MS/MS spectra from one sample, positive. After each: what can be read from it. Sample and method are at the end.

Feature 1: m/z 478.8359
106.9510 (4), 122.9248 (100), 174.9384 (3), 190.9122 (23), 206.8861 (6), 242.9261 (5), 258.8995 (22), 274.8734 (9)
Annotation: Reads as inorganic or metal-containing ion. (p = 0.80). Retention time: 106 s.

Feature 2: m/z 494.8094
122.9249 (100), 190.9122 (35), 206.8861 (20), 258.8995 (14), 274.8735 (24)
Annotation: Reads as inorganic or metal-containing ion. (p = 0.80). Retention time: 107 s.

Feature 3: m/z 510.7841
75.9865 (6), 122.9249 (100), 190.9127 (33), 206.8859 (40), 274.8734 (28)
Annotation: Reads as inorganic or metal-containing ion. (p = 0.80). Retention time: 108 s.

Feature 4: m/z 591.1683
136.0624 (2), 185.0417 (4) [C6H10NaO5+], 203.0517 (2), 249.0526 (11) [C14H10NaO3+], 267.0638 (10) [C14H12NaO4+], 321.0587 (13) [C13H14NaO8+], 385.1246 (2), 429.1159 (62) [C20H22NaO9+ (C6H10O5 lost)], 591.1683 (100) [C26H32NaO14+ (precursor)]
Annotation: [M+Na]+ of C26H32O14; a weak lead is O=C(OCc1ccccc1)c1c(OC2OC(CO)C(O)C(O)C2O)cccc1OC1OC(CO)C(O)C(O)C1O or something close to it. Likely class: Organooxygen compounds. (p = 0.51). Retention time: 216 s.
Structure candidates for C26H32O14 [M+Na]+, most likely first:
O=C(OCc1ccccc1)c1c(OC2OC(CO)C(O)C(O)C2O)cccc1OC1OC(CO)C(O)C(O)C1O: 23%
O=C(OCc1ccccc1)c1cccc(OC2OC(CO)C(O)C(O)C2O)c1OC1OC(CO)C(O)C(O)C1O: 11%
not listed: 66%

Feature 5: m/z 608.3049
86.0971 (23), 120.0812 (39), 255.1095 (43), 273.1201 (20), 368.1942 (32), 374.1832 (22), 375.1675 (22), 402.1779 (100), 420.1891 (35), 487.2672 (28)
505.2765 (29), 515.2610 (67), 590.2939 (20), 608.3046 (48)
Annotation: Losses from the precursor: H2O to 590.2939. Low-mass fragments fit 120.0812 C8H10N+, 86.0971 C5H12N+. Often a marker: 120.0812 (phenylalanine immonium), 86.0971 (leucine or isoleucine immonium); isomers are possible. No confident formula. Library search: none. Retention time: 222 s.

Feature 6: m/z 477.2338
81.0704 (2), 85.0291 (3), 89.1079 (4), 93.0706 (5) [C7H9+], 111.0445 (3), 121.1016 (7) [C9H13+], 127.0394 (4), 131.0705 (4), 149.0963 (100) [C10H13O+], 167.1068 (18) [C10H15O2+]
293.1380 (7), 311.1490 (21) [C16H23O6+ (C6H14O5 lost)]
Annotation: Best ion formula, uncertain: C22H37O11+. This scan alone may not settle the call. (p = 0.80). Retention time: 233 s.

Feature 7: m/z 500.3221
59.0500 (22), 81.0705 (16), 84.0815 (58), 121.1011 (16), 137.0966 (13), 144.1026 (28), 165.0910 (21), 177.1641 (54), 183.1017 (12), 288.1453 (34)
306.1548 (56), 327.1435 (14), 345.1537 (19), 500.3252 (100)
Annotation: Candidate ion formulas, none certain: C26H46NO8+ (97% of fragment height). If C26H46NO8+: fragments: 345.1537 C16H25O8+, 327.1435 C16H23O7+, 306.1548 C13H24NO7+, 288.1453 C13H22NO6+, 183.1017 C10H15O3+, 177.1641 C13H21+, 165.0910 C10H13O2+, 144.1026 C7H14NO2+, 137.0966 C9H13O+, 121.1011 C9H13+, 84.0815 C5H10N+, 81.0705 C6H9+, 59.0500 C3H7O+. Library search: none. Retention time: 262 s.

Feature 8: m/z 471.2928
70.0659 (2) [C4H8N+], 86.0971 (31) [C5H12N+], 112.0872 (2) [C5H10N3+], 116.0710 (2) [C5H10NO2+], 127.0391 (2) [C6H7O3+], 147.0446 (2) [C9H7O2+], 158.0927 (8) [C6H12N3O2+], 163.0392 (4) [C9H7O3+], 175.1193 (22) [C6H15N4O2+], 269.1867 (2) [C14H25N2O3+]
271.1762 (4) [C12H23N4O3+], 297.1815 (3) [C15H25N2O4+ (C6H14N4O2 lost)], 309.0753 (3), 471.2933 (100) [C21H39N6O6+ (precursor)]
Annotation: Best ion formula, uncertain: C21H39N6O6+. (p = 0.51). Retention time: 266 s.

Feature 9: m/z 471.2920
86.0971 (28) [C5H12N+], 109.1019 (7) [C8H13+], 127.0393 (28) [C6H7O3+], 137.0963 (5) [C9H13O+], 147.0441 (11) [C9H7O2+], 147.0803 (4) [C10H11O+], 158.0924 (7) [C6H12N3O2+], 163.0389 (4) [C9H7O3+], 165.0913 (6) [C10H13O2+], 175.1191 (22) [C6H15N4O2+]
177.0551 (6) [C10H9O3+], 297.1813 (4) [C15H25N2O4+ (C6H14N4O2 lost)], 309.1670 (5) [C13H21N6O3+ (C8H18O3 lost)], 471.2933 (100) [C21H39N6O6+ (precursor)]
Annotation: Best ion formula, uncertain: C21H39N6O6+. (p = 0.51). Retention time: 268 s.

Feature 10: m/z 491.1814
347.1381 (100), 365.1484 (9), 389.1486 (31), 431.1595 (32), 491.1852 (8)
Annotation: Losses from the precursor: C2H4O2 to 431.1595. Candidate ion formulas, none certain: C27H27N2O7+ (100% of fragment height). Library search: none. Retention time: 269 s.

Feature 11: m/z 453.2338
69.0707 (16) [C5H9+], 85.0291 (60) [C4H5O2+], 103.0395 (73) [C4H7O3+], 109.0289 (11) [C6H5O2+], 111.1173 (29) [C8H15+], 127.0393 (100) [C6H7O3+], 129.1277 (24) [C8H17O+], 145.0497 (89) [C6H9O4+], 163.0602 (67) [C6H11O5+], 187.0607 (12) [C8H11O5+]
205.0712 (8) [C8H13O6+], 271.0811 (7), 291.0759 (13), 307.1017 (10) [C12H19O9+ (C8H18O2 lost)]
Annotation: C20H37O11+; most likely C20H36O11 as [M+H]+. No structure assigned. (p = 0.86). Retention time: 270 s.

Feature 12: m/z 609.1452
71.0501 (3), 85.0290 (7) [C4H5O2+], 177.0550 (3), 263.0559 (4), 271.0603 (85) [C15H11O5+], 287.0553 (100) [C15H11O6+], 301.0710 (16) [C16H13O6+], 447.0920 (5) [C21H19O11+ (C6H10O5 lost)], 463.0850 (27)
Annotation: C27H29O16+; most likely C27H28O16 as [M+H]+. No structure assigned. Likely class: Flavonoids. (p = 0.87). Retention time: 272 s.

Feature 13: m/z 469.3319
173.1328 (17) [C13H17+], 187.1482 (34) [C14H19+], 189.1639 (30) [C14H21+], 201.1642 (42) [C15H21+], 205.1594 (28) [C14H21O+], 219.1744 (32) [C15H23O+], 367.1064 (100), 405.3168 (48) [C29H41O+ (CH2O2 + H2O lost)], 407.3322 (29) [C29H43O+ (CH2O3 lost)], 409.1170 (94)
423.3269 (32) [C29H43O2+ (CH2O2 lost)], 433.3107 (17) [C30H41O2+ (2 H2O lost)], 451.3205 (52) [C30H43O3+ (H2O lost)], 469.3277 (57) [C30H45O4+ (precursor)]
Annotation: The ion is C30H45O4+. (p = 0.91). Retention time: 273 s.

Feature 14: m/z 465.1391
85.0290 (10) [C4H5O2+], 127.0393 (3), 153.0185 (3), 195.0292 (6) [C9H7O5+], 219.0290 (4), 245.0453 (3), 263.0555 (15) [C13H11O6+], 281.0654 (4), 287.0552 (25) [C15H11O6+ (C7H14O5 lost)], 288.0587 (20)
289.0610 (44), 303.0503 (100) [C15H11O7+ (C7H14O4 lost)], 319.0810 (8) [C16H15O7+ (C6H10O4 lost)], 465.1372 (34) [C22H25O11+ (precursor)]
Annotation: C22H25O11+; most likely C22H24O11 as [M+H]+. No structure assigned. Likely class: Benzopyrans. (p = 0.75). Retention time: 273 s.

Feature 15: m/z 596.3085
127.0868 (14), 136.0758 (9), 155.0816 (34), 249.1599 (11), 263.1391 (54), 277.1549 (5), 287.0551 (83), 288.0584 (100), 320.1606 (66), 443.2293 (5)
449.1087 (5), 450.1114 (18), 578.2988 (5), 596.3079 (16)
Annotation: Low-mass fragments fit 127.0868 C6H11N2O+. Candidate ion formulas, none certain: C31H42N5O7+ (91% of fragment height). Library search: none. Retention time: 279 s.

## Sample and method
Organism: Mentha x piperita
Mass spectrometer: Orbitrap Fusion
Setting: botanical garden, adult live plants
Material: leaf
Project: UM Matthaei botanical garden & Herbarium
